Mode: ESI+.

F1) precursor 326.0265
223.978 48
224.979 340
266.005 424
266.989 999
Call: Neutral losses: C2H4O2 to 266.005. Tentative formulas, best first: C14H7F3NO5+ (score 0.33, explains 90%). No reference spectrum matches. Eluted at 82.4 min.

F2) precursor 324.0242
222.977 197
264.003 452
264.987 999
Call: Neutral losses: C2H4O2 to 264.003. Tentative formulas, best first: C8H16KNO8P+ (score 0.43, explains 100%). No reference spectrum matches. Eluted at 82.5 min.

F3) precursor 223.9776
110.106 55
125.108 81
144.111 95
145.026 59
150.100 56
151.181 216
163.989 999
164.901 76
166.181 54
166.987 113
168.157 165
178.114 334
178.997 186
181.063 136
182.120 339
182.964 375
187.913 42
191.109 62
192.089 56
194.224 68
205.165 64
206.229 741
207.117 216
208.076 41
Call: Likely inorganic or metal-containing ion. This scan alone may not settle the call. Confidence 0.78. Eluted at 82.6 min.

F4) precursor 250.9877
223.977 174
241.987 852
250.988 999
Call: Likely inorganic or metal-containing ion. This scan alone may not settle the call. Confidence 0.78. Eluted at 82.9 min.

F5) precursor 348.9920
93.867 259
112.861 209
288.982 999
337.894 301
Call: Likely inorganic or metal-containing ion. Confidence 0.65. Eluted at 82.9 min.

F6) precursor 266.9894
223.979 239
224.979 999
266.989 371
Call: Likely inorganic or metal-containing ion. Confidence 0.80. Eluted at 83.0 min.

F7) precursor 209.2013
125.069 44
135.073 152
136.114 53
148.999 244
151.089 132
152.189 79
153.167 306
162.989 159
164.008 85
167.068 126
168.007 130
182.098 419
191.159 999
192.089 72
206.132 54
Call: Ion formula C13H25N2+; adduct and structure open. This scan alone may not settle the call. Some main peaks are unassigned, so the spectrum may be mixed. Eluted at 83.2 min.

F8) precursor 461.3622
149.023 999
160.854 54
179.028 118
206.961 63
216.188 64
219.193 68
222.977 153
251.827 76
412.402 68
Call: Ion C29H49O4+, likely [M+H]+ of C29H48O4; structure open. Class: Benzene and substituted derivatives. Confidence 0.84. Eluted at 83.2 min.
Peak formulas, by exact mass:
m/z 149.023 C8H5O3+
Structure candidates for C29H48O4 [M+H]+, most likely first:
1-O-decyl 2-O-undecyl benzene-1,2-dicarboxylate, CCCCCCCCCCCOC(=O)c1ccccc1C(=O)OCCCCCCCCCC 15%
2-henicosoxycarbonylbenzoic acid, CCCCCCCCCCCCCCCCCCCCCOC(=O)c1ccccc1C(=O)O 5%
1-O-octyl 2-O-tridecyl benzene-1,2-dicarboxylate, CCCCCCCCCCCCCOC(=O)c1ccccc1C(=O)OCCCCCCCC 4%
something else 76%

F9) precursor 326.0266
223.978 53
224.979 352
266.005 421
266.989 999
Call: Neutral losses: C2H4O2 to 266.005. Tentative formulas, best first: C14H7F3NO5+ (score 0.33, explains 87%). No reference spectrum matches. Eluted at 83.5 min.

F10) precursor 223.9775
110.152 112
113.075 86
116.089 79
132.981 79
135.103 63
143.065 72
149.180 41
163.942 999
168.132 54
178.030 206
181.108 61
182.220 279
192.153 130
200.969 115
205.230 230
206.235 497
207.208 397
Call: Likely inorganic or metal-containing ion. This scan alone may not settle the call. Confidence 0.78. Eluted at 83.7 min.

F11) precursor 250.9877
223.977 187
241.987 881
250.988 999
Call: Likely inorganic or metal-containing ion. Confidence 0.80. Eluted at 83.9 min.

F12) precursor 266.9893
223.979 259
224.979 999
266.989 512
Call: Likely inorganic or metal-containing ion. Confidence 0.80. Eluted at 84.0 min.

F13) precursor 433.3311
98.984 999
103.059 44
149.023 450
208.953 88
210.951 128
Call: Tentative composition C27H45O4+. Some main peaks are unassigned, so the spectrum may be mixed. Eluted at 84.1 min.

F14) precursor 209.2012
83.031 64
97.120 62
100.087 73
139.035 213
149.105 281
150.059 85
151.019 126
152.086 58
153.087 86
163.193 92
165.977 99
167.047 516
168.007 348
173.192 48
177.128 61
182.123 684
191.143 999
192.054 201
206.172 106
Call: Ion formula C13H25N2+; adduct and structure open. This scan alone may not settle the call. Some main peaks are unassigned, so the spectrum may be mixed. Eluted at 84.2 min.

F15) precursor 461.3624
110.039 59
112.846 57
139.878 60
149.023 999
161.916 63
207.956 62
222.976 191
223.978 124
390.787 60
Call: Ion C29H49O4+, likely [M+H]+ of C29H48O4; structure open. Confidence 0.83. Eluted at 84.3 min.
Peak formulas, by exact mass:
m/z 149.023 C8H5O3+
Structure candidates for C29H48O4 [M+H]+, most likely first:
1-O-decyl 2-O-undecyl benzene-1,2-dicarboxylate, CCCCCCCCCCCOC(=O)c1ccccc1C(=O)OCCCCCCCCCC 15%
2-henicosoxycarbonylbenzoic acid, CCCCCCCCCCCCCCCCCCCCCOC(=O)c1ccccc1C(=O)O 5%
1-O-octyl 2-O-tridecyl benzene-1,2-dicarboxylate, CCCCCCCCCCCCCOC(=O)c1ccccc1C(=O)OCCCCCCCC 4%
something else 76%

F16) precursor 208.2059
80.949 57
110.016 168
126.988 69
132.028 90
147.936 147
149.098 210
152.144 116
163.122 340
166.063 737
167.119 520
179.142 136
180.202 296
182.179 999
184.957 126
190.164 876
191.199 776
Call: Tentative composition C14H26N+. Some main peaks are unassigned, so the spectrum may be mixed. Eluted at 84.3 min.

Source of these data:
Organism or sample type: Homo sapiens
Mass spectrometer: LTQ Orbitrap Velos
Time: 0 h
Material: primary lung fibroblasts
Treatment: mock infection (no virus)
Method: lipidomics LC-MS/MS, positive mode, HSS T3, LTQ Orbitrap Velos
Dataset: Primary human fibroblasts lipidome response to an icMERS coronavirus
MassIVE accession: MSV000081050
